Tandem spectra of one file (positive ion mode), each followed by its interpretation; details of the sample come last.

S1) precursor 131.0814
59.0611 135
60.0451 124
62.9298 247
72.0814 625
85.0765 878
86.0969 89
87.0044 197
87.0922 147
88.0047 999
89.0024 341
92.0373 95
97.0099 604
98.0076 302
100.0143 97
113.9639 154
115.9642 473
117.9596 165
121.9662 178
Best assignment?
Ion C5H11N2O2+, likely [M+H]+ of C5H10N2O2; structure open. Much of the strong signal is not assigned to this ion. Observed at 7.4 min.

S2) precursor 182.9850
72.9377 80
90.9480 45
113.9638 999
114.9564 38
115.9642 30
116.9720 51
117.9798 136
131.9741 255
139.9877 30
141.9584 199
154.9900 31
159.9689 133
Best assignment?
Likely inorganic or metal-containing ion. Confidence 0.80. Observed at 7.4 min.

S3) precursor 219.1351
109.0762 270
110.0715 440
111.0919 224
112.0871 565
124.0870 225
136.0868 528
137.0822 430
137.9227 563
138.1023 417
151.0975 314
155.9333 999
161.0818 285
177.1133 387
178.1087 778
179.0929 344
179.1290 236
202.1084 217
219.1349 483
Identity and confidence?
Composition C10H15N6+; not identified further. A better scan would help confirm this. Confidence 0.95. Observed at 7.4 min.
Peak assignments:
- 109.0762 C6H9N2+ (C4H6N4 lost)
- 110.0715 C5H8N3+ (C5H7N3 lost)
- 111.0919 C6H11N2+ (C4H4N4 lost)
- 112.0871 C5H10N3+ (C5H5N3 lost)
- 124.0870 C6H10N3+ (C4H5N3 lost)
- 136.0868 C7H10N3+ (C3H5N3 lost)
- 137.0822 C6H9N4+ (C4H6N2 lost)
- 138.1023 C7H12N3+ (C3H3N3 lost)
- 151.0975 C7H11N4+ (C3H4N2 lost)
- 161.0818 C8H9N4+ (C2H6N2 lost)
- 178.1087 C8H12N5+ (C2H3N lost)
- 179.1290 C9H15N4+ (CN2 lost)
- 202.1084 C10H12N5+ (NH3 lost)
- 219.1349 precursor

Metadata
Instrument: Q Exactive
Sample metadata: run type: blank
Data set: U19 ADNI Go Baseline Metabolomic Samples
